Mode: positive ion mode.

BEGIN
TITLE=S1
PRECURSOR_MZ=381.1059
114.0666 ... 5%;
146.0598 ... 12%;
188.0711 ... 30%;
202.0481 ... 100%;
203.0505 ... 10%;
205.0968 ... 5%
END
Tentative composition C18H18N2NaO6+. Estimated probability 0.84. RT = 0.9 min.
Peaks:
- m/z 146.0598 C9H8NO+
- m/z 188.0711 C11H10NO2+ (loss of C7H8NNaO4)
- m/z 202.0481 C9H9NNaO3+ (loss of C9H9NO3)
- m/z 205.0968 C11H13N2O2+ (loss of C7H5NaO4)

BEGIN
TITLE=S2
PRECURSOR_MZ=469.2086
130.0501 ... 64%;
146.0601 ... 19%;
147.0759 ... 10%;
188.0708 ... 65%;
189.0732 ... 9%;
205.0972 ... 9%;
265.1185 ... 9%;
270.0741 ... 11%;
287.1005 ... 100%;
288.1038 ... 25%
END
Tentative composition C24H29N4O6+. Likely class: Carboxylic acids and derivatives. A better scan would help confirm this. Estimated probability 0.74. RT = 0.9 min.
Peaks:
- m/z 130.0501 C5H8NO3+
- m/z 146.0601 C9H8NO+
- m/z 147.0759 C5H11N2O3+
- m/z 188.0708 C11H10NO2+
- m/z 205.0972 C11H13N2O2+
- m/z 265.1185 C13H17N2O4+

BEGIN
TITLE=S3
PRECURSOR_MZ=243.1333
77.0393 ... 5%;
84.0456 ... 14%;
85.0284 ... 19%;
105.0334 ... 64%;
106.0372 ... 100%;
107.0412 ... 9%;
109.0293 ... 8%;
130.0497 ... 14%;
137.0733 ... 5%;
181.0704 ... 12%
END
Tentative composition C11H19N2O4+. Estimated probability 0.66. RT = 1.0 min.
Peaks:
- m/z 77.0393 C6H5+ (loss of C5H14N2O4)
- m/z 85.0284 C4H5O2+ (loss of C7H14N2O2)
- m/z 105.0334 C7H5O+ (loss of C4H14N2O3)
- m/z 109.0293 C6H5O2+ (loss of C5H14N2O2)
- m/z 130.0497 C5H8NO3+ (loss of C6H11NO)

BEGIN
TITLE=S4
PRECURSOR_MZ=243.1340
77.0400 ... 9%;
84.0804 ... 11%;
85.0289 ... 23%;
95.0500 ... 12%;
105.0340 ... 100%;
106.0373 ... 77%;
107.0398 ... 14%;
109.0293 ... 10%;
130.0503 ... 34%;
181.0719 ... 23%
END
Tentative composition C11H19N2O4+. Estimated probability 0.66. RT = 1.0 min.
Peaks:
- m/z 84.0804 C5H10N+ (loss of C6H9NO4)
- m/z 85.0289 C4H5O2+ (loss of C7H14N2O2)
- m/z 95.0500 C6H7O+ (loss of C5H12N2O3)
- m/z 105.0340 C7H5O+ (loss of C4H14N2O3)
- m/z 109.0293 C6H5O2+ (loss of C5H14N2O2)
- m/z 130.0503 C5H8NO3+ (loss of C6H11NO)

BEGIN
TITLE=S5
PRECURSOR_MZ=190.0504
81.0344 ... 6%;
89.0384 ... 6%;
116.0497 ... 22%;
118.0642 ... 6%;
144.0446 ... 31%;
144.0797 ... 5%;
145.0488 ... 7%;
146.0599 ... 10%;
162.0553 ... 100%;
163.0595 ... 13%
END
[M+H]+ of C10H7NO3, probably Kynurenic acid, O=C(O)c1cc(=O)c2ccccc2[nH]1. Likely class: Quinolines and derivatives. Estimated probability 0.76. RT = 1.1 min.
Ranked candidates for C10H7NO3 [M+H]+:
- Kynurenic acid, O=C(O)c1cc(=O)c2ccccc2[nH]1: 76%
- 8-hydroxy-2-quinolinecarboxylic acid, O=C(O)c1ccc2cccc(O)c2n1: 5%
- something else: 19%
Peaks:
- m/z 81.0344 C5H5O+ (loss of C5H3NO2)
- m/z 89.0384 C7H5+ (loss of C3H3NO3)
- m/z 116.0497 C8H6N+ (loss of C2H2O3)
- m/z 144.0446 C9H6NO+ (loss of CH2O2)
- m/z 146.0599 C9H8NO+ (loss of CO2)
- m/z 162.0553 C9H8NO2+ (loss of CO)

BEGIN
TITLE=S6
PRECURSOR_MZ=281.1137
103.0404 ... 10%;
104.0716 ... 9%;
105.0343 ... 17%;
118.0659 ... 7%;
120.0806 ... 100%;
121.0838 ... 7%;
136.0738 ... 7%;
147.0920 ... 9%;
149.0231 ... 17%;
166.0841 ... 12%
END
Tentative composition C13H17N2O5+. Estimated probability 0.67. RT = 1.1 min.
Ranked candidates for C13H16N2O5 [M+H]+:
- H-phe-asp-oh, NC(Cc1ccccc1)C(=O)NC(CC(=O)O)C(=O)O: 27%
- Asp-Phe, NC(CC(=O)O)C(=O)NC(Cc1ccccc1)C(=O)O: 13%
- beta-aspartyl-phenylalanine, NC(CC(=O)NC(Cc1ccccc1)C(=O)O)C(=O)O: 3%
- something else: 57%
Peaks:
- m/z 104.0716 C4H10NO2+ (loss of C9H7NO3)
- m/z 105.0343 C7H5O+ (loss of C6H12N2O4)
- m/z 118.0659 C8H8N+ (loss of C5H9NO5)
- m/z 120.0806 C8H10N+ (loss of C5H7NO5)
- m/z 147.0920 C9H11N2+ (loss of C4H6O5)
- m/z 149.0231 C8H5O3+ (loss of C5H12N2O2)

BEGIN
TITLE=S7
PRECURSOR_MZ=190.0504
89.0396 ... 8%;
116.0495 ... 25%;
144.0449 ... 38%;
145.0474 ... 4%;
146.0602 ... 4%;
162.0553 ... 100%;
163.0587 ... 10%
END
[M+H]+ of C10H7NO3, probably Kynurenic acid, O=C(O)c1cc(=O)c2ccccc2[nH]1. Likely class: Quinolines and derivatives. Estimated probability 0.79. RT = 1.2 min.
Ranked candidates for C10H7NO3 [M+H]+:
- Kynurenic acid, O=C(O)c1cc(=O)c2ccccc2[nH]1: 79%
- 8-hydroxy-2-quinolinecarboxylic acid, O=C(O)c1ccc2cccc(O)c2n1: 5%
- something else: 16%
Peaks:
- m/z 89.0396 C7H5+ (loss of C3H3NO3)
- m/z 116.0495 C8H6N+ (loss of C2H2O3)
- m/z 144.0449 C9H6NO+ (loss of CH2O2)
- m/z 146.0602 C9H8NO+ (loss of CO2)
- m/z 162.0553 C9H8NO2+ (loss of CO)

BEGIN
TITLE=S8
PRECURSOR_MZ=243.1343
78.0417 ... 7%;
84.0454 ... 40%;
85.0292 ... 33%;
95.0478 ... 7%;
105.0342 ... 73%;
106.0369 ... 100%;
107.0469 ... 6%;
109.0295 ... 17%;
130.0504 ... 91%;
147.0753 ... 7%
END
Tentative composition C11H19N2O4+. Estimated probability 0.66. RT = 1.3 min.
Peaks:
- m/z 84.0454 C4H6NO+ (loss of C7H13NO3)
- m/z 85.0292 C4H5O2+ (loss of C7H14N2O2)
- m/z 105.0342 C7H5O+ (loss of C4H14N2O3)
- m/z 109.0295 C6H5O2+ (loss of C5H14N2O2)
- m/z 130.0504 C5H8NO3+ (loss of C6H11NO)

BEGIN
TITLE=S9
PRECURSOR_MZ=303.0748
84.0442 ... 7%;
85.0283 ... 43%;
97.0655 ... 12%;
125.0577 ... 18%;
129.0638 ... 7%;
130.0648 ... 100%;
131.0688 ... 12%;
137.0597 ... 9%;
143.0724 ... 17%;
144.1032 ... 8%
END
[M+K]+ of C13H16N2O4, probably Phenylacetylglutamine, NC(=O)CCC(NC(=O)Cc1ccccc1)C(=O)O. Likely class: Carboxylic acids and derivatives. Another ion of the same compound would help confirm this. Estimated probability 0.89. RT = 1.3 min.
Peaks:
- m/z 84.0442 C4H6NO+
- m/z 85.0283 C4H5O2+
- m/z 97.0655 C6H9O+
- m/z 130.0648 C9H8N+ (loss of C4H8KNO4)
- m/z 137.0597 C8H9O2+ (loss of C5H7KN2O2)
- m/z 143.0724 C10H9N+•
- m/z 144.1032 C7H14NO2+ (loss of C6H2KNO2)

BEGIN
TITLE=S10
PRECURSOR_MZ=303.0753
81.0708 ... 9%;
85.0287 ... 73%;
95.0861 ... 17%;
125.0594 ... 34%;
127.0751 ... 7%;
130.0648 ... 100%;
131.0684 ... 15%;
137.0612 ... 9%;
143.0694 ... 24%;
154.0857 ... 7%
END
Tentatively Phenylacetylglutamine, NC(=O)CCC(NC(=O)Cc1ccccc1)C(=O)O (C13H16N2O4, [M+K]+). Another ion of the same compound would help confirm this. Estimated probability 0.56. RT = 1.3 min.
Peaks:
- m/z 81.0708 C6H9+
- m/z 85.0287 C4H5O2+
- m/z 95.0861 C7H11+
- m/z 125.0594 C7H9O2+ (loss of C6H7KN2O2)
- m/z 127.0751 C7H11O2+ (loss of C6H5KN2O2)
- m/z 130.0648 C9H8N+ (loss of C4H8KNO4)
- m/z 154.0857 C8H12NO2+ (loss of C5H4KNO2)

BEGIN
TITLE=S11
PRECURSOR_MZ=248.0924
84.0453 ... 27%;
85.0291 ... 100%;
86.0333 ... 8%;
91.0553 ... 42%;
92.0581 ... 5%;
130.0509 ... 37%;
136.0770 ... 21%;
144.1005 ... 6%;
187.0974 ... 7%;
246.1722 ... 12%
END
Tentative composition C13H14NO4+. Another ion of the same compound would help confirm this. Estimated probability 0.85. RT = 1.7 min.
Peaks:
- m/z 84.0453 C4H6NO+ (loss of C9H8O3)
- m/z 85.0291 C4H5O2+ (loss of C9H9NO2)
- m/z 91.0553 C7H7+ (loss of C6H7NO4)
- m/z 130.0509 C5H8NO3+ (loss of C8H6O)
- m/z 136.0770 C8H10NO+ (loss of C5H4O3)

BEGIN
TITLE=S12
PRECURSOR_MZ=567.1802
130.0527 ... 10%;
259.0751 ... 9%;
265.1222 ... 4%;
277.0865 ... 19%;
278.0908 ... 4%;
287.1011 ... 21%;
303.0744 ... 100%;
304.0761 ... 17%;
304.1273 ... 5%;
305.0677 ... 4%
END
Formula candidates: C18H36N2O16P+ 0.15. RT = 1.7 min

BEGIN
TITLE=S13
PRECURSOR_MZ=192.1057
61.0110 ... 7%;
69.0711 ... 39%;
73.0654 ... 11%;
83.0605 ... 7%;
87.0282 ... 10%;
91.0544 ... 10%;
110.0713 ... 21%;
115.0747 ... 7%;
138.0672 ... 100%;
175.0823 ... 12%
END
Tentative composition C8H18NO2S+. The call may need more than this one scan. Some main peaks are unassigned, so the spectrum may be mixed. RT = 1.9 min

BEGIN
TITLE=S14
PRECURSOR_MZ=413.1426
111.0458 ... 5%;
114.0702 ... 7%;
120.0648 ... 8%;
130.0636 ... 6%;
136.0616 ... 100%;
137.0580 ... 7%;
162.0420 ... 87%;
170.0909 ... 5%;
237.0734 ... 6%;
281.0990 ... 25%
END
[M+H]+ of C15H20N6O8, probably N6-Threonylcarbamoyladenosine, CC(O)C(NC(=O)Nc1ncnc2c1ncn2C1OC(CO)C(O)C1O)C(=O)O. Likely class: Purine nucleosides. Estimated probability 0.73. RT = 2.1 min.
Ranked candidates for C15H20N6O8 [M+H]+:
- N6-Threonylcarbamoyladenosine, CC(O)C(NC(=O)Nc1ncnc2c1ncn2C1OC(CO)C(O)C1O)C(=O)O: 73%
- something else: 27%
Peaks:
- m/z 162.0420 C6H4N5O+
- m/z 237.0734 C8H9N6O3+ (loss of C7H12O5)

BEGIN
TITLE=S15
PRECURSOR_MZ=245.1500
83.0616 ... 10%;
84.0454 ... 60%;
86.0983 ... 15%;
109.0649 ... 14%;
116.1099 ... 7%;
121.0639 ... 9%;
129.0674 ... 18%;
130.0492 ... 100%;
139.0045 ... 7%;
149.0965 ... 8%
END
Likely hexanoylglutamine, CCCCCC(=O)NC(CCC(N)=O)C(=O)O or a close isomer (C11H20N2O4, [M+H]+). Likely class: Carboxylic acids and derivatives. A better scan would help confirm this. Estimated probability 0.76. RT = 2.2 min.
Ranked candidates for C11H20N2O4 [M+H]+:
- hexanoylglutamine, CCCCCC(=O)NC(CCC(N)=O)C(=O)O: 38%
- isocaproylglutamine, CC(C)CCC(=O)NC(CCC(N)=O)C(=O)O: 8%
- something else: 54%
Peaks:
- m/z 84.0454 C4H6NO+ (loss of C7H15NO3)
- m/z 109.0649 C7H9O+ (loss of C4H12N2O3)
- m/z 130.0492 C5H8NO3+ (loss of C6H13NO)
- m/z 149.0965 C10H13O+ (loss of CH8N2O3)

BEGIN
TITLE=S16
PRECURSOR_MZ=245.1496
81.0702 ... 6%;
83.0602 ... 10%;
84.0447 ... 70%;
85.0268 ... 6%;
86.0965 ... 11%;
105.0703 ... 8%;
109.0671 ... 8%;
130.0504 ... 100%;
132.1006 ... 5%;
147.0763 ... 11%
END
[M+H]+ of C11H20N2O4, probably hexanoylglutamine, CCCCCC(=O)NC(CCC(N)=O)C(=O)O. Likely class: Carboxylic acids and derivatives. Estimated probability 0.76. RT = 2.2 min.
Ranked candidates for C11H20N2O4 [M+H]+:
- hexanoylglutamine, CCCCCC(=O)NC(CCC(N)=O)C(=O)O: 76%
- something else: 24%
Peaks:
- m/z 81.0702 C6H9+ (loss of C5H12N2O4)
- m/z 83.0602 C4H7N2+ (loss of C7H14O4)
- m/z 84.0447 C4H6NO+ (loss of C7H15NO3)
- m/z 86.0965 C5H12N+ (loss of C6H9NO4)
- m/z 105.0703 C8H9+ (loss of C3H12N2O4)
- m/z 130.0504 C5H8NO3+ (*C(CCC(N)=O)C(=O)O)
- m/z 147.0763 C5H11N2O3+ (*NC(CCC(N)=O)C(=O)O)

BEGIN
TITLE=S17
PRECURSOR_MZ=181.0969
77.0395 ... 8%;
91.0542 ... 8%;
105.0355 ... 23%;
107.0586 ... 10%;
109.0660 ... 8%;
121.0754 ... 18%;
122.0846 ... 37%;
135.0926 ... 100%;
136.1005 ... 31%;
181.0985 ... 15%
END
Neutral losses: C2H4O2 to 121.0754. By mass alone: 91.0542 C7H7+. RT = 2.3 min

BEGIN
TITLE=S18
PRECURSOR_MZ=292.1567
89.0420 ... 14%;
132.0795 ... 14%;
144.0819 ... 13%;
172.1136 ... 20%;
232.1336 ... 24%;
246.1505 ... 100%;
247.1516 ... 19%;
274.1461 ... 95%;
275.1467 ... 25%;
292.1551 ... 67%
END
Neutral losses: H2O to 274.1461, CH2O2 to 246.1505. RT = 2.3 min

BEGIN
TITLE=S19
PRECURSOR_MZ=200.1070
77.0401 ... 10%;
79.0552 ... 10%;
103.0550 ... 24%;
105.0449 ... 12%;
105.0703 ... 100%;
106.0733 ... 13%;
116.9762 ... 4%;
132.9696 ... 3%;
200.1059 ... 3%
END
Formula candidates: C13H14NO+ 0.77. If right, neutral C13H13NO, [M+H]+. Under C13H14NO+: fragment formulas: 105.0703 C8H9+, 103.0550 C8H7+, 79.0552 C6H7+. RT = 2.4 min

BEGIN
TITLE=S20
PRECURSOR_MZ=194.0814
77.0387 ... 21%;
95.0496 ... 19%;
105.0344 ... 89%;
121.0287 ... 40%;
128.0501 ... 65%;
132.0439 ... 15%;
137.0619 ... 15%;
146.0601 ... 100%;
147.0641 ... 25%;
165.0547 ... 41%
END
Likely formula C10H11NO3 ([M+H]+, ion C10H12NO3+). Likely class: Benzene and substituted derivatives. Estimated probability 0.76. RT = 2.5 min.
Ranked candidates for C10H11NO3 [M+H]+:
- Betamipron, O=C(O)CCNC(=O)c1ccccc1: 22%
- 2-amino-4-oxo-4-phenylbutanoic acid, NC(CC(=O)c1ccccc1)C(=O)O: 10%
- something else: 68%
Peaks:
- m/z 77.0387 C6H5+ (loss of C4H7NO3)
- m/z 95.0496 C6H7O+ (loss of C4H5NO2)
- m/z 105.0344 C7H5O+ (loss of C3H7NO2)
- m/z 121.0287 C7H5O2+ (loss of C3H7NO)
- m/z 128.0501 C9H6N+ (loss of CH6O3)
- m/z 132.0439 C8H6NO+ (loss of C2H6O2)
- m/z 146.0601 C9H8NO+ (loss of CH4O2)
- m/z 165.0547 C9H9O3+ (loss of CH3N)

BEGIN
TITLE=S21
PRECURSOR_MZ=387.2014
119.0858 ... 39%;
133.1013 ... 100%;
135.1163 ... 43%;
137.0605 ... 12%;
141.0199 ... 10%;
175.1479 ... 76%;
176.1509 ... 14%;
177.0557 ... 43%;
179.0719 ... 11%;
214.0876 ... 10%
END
Likely formula C19H30O8 ([M+H]+, ion C19H31O8+). Estimated probability 0.78. RT = 2.5 min.
Peaks:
- m/z 119.0858 C9H11+
- m/z 133.1013 C10H13+
- m/z 135.1163 C10H15+
- m/z 137.0605 C8H9O2+
- m/z 175.1479 C13H19+
- m/z 177.0557 C10H9O3+

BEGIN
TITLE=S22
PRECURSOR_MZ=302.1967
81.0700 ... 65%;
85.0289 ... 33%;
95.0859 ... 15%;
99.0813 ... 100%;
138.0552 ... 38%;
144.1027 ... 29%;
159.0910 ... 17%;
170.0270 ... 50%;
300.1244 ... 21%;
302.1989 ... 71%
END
By mass alone: 144.1027 C7H14NO2+, 95.0859 C7H11+, 85.0289 C4H5O2+, 81.0700 C6H9+. RT = 2.6 min

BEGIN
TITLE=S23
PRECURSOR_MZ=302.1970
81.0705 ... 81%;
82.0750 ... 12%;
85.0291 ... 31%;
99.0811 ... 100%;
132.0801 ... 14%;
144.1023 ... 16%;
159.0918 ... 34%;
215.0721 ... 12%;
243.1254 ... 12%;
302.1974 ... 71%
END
Tentative composition C15H28NO5+. Estimated probability 0.87. RT = 2.7 min.
Peaks:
- m/z 81.0705 C6H9+
- m/z 85.0291 C4H5O2+
- m/z 99.0811 C6H11O+
- m/z 132.0801 C9H10N+ (loss of C6H18O5)
- m/z 144.1023 C7H14NO2+ (loss of C8H14O3)
- m/z 302.1974 precursor

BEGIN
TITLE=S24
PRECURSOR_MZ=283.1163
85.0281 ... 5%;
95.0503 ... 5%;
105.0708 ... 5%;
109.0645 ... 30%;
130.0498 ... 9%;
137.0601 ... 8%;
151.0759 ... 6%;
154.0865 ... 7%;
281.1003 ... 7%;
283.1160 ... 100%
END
By mass alone: 154.0865 C8H12NO2+, 151.0759 C9H11O2+, 137.0601 C8H9O2+, 130.0498 C5H8NO3+, 85.0281 C4H5O2+. RT = 2.8 min

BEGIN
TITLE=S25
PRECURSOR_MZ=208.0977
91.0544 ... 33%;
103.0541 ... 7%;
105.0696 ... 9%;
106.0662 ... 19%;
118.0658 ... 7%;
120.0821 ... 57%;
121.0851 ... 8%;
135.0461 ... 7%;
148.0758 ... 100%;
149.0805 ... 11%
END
Likely formula C11H13NO3 ([M+H]+, ion C11H14NO3+). Estimated probability 0.85. RT = 2.8 min.
Peaks:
- m/z 91.0544 C7H7+ (loss of C4H7NO3)
- m/z 103.0541 C8H7+ (loss of C3H7NO3)
- m/z 105.0696 C8H9+ (loss of C3H5NO3)
- m/z 106.0662 C7H8N+ (loss of C4H6O3)
- m/z 118.0658 C8H8N+ (loss of C3H6O3)
- m/z 148.0758 C9H10NO+ (loss of C2H4O2)

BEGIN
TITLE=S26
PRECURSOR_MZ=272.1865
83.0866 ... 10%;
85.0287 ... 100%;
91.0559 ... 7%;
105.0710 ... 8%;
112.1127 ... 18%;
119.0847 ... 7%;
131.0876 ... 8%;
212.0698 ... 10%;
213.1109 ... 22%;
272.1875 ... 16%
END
Likely formula C14H25NO4 ([M+H]+, ion C14H26NO4+). Likely class: Fatty Acyls. Estimated probability 0.79. RT = 2.9 min.
Peaks:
- m/z 83.0866 C6H11+ (loss of C8H15NO4)
- m/z 85.0287 C4H5O2+ (loss of C10H21NO2)
- m/z 105.0710 C8H9+ (loss of C6H17NO4)
- m/z 112.1127 C7H14N+ (loss of C7H12O4)
- m/z 272.1875 precursor

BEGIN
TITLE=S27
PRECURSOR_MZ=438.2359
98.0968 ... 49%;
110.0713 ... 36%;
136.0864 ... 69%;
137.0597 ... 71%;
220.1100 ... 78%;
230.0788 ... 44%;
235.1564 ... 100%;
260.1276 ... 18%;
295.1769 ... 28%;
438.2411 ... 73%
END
Neutral losses: C8H13NO5 to 235.1564. By mass alone: 110.0713 C5H8N3+, 98.0968 C6H12N+. Often a marker: 110.0713 (histidine immonium); isomers are possible. RT = 2.9 min

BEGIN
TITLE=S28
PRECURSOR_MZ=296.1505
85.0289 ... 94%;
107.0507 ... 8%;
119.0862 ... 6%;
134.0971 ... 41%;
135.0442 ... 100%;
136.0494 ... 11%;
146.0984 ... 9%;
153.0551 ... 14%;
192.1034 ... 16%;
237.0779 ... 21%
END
Likely formula C15H21NO5 ([M+H]+, ion C15H22NO5+). Estimated probability 0.79. RT = 3.0 min.
Ranked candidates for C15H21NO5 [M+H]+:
- Cc1ccc(C=CC(=O)OC(CC(=O)[O-])C[N+](C)(C)C)o1 (in silico): 13%
- something else: 87%
Peaks:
- m/z 85.0289 C4H5O2+
- m/z 119.0862 C9H11+ (loss of C6H11NO5)
- m/z 134.0971 C9H12N+ (loss of C6H10O5)
- m/z 135.0442 C8H7O2+ (loss of C7H15NO3)
- m/z 153.0551 C8H9O3+ (loss of C7H13NO2)

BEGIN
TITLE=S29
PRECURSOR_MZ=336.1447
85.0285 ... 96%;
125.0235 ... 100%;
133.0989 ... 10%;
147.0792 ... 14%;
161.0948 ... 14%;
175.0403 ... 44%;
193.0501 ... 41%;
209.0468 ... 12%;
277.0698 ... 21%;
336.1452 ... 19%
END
Tentative composition C17H22NO6+. A better scan would help confirm this. Estimated probability 0.76. RT = 3.2 min.
Peaks:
- m/z 85.0285 C4H5O2+
- m/z 125.0235 C6H5O3+
- m/z 175.0403 C10H7O3+ (loss of C7H15NO3)
- m/z 193.0501 C10H9O4+ (loss of C7H13NO2)
- m/z 336.1452 precursor

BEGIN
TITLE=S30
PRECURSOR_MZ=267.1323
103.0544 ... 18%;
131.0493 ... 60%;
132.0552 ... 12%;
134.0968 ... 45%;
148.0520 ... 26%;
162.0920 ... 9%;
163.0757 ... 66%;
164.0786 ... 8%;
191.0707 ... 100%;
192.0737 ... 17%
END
By mass alone: 134.0968 C9H12N+, 103.0544 C8H7+. RT = 3.2 min

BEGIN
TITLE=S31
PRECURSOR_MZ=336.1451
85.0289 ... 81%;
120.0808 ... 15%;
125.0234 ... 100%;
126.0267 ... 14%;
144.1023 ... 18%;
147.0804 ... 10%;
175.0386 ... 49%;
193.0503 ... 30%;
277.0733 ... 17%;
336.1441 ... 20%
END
Likely formula C17H21NO6 ([M+H]+, ion C17H22NO6+). Estimated probability 0.78. RT = 3.3 min.
Ranked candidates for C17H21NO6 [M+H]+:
- C[N+](C)(C)CC(CC(=O)[O-])OC(=O)c1ccc(Cc2ccco2)o1 (in silico): 17%
- C[N+](C)(C)CC(CC(=O)[O-])OC(=O)C=CC=CC(=O)c1ccco1 (in silico): 3%
- something else: 80%
Peaks:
- m/z 85.0289 C4H5O2+
- m/z 120.0808 C8H10N+
- m/z 125.0234 C6H5O3+
- m/z 144.1023 C7H14NO2+ (loss of C10H8O4)
- m/z 147.0804 C10H11O+ (loss of C7H11NO5)
- m/z 175.0386 C10H7O3+ (loss of C7H15NO3)
- m/z 193.0503 C10H9O4+ (loss of C7H13NO2)
- m/z 336.1441 precursor

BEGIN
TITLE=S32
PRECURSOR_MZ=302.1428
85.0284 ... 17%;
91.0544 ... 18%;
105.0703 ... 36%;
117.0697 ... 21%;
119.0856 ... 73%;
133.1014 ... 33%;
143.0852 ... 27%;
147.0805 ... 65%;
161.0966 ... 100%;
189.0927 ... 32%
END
Tentative composition C14H24NO4S+. Estimated probability 0.50. RT = 3.3 min.
Peaks:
- m/z 85.0284 C4H5O2+
- m/z 91.0544 C7H7+
- m/z 105.0703 C8H9+ (loss of C6H15NO4S)
- m/z 117.0697 C9H9+ (loss of C5H15NO4S)
- m/z 119.0856 C9H11+ (loss of C5H13NO4S)
- m/z 133.1014 C10H13+ (loss of C4H11NO4S)
- m/z 143.0852 C11H11+ (loss of C3H13NO4S)
- m/z 147.0805 C10H11O+ (loss of C4H13NO3S)
- m/z 161.0966 C11H13O+ (loss of C3H11NO3S)

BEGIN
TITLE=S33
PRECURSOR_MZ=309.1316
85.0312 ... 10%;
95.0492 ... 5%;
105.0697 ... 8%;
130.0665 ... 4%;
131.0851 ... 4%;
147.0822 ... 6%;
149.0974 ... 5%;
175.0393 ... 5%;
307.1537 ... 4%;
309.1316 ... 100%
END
Tentative composition C14H22NaO6+. RT = 3.3 min

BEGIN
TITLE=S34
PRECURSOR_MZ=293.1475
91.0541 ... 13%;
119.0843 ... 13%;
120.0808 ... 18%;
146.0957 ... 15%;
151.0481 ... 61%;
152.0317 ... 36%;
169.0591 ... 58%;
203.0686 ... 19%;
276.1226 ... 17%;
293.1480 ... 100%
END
Tentative composition C13H22N2NaO4+. Likely class: Carboxylic acids and derivatives. Estimated probability 0.80. RT = 3.4 min.
Peaks:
- m/z 91.0541 C7H7+
- m/z 120.0808 C8H10N+ (loss of C5H12NNaO4)
- m/z 151.0481 C5H8N2NaO2+ (loss of C8H14O2)
- m/z 152.0317 C5H7NNaO3+ (loss of C8H15NO)
- m/z 169.0591 C5H10N2NaO3+ (loss of C8H12O)
- m/z 203.0686 C10H12NaO3+ (loss of C3H10N2O)
- m/z 293.1480 precursor

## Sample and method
Sample origin: Homo sapiens
Mass spectrometer: maXis
Treatment: storage in fridge for 24 hours
Material: urine
Dataset: Urine Storage Study 5.16.22
Keywords: Human, Urine, Metabolomics, Storage Study
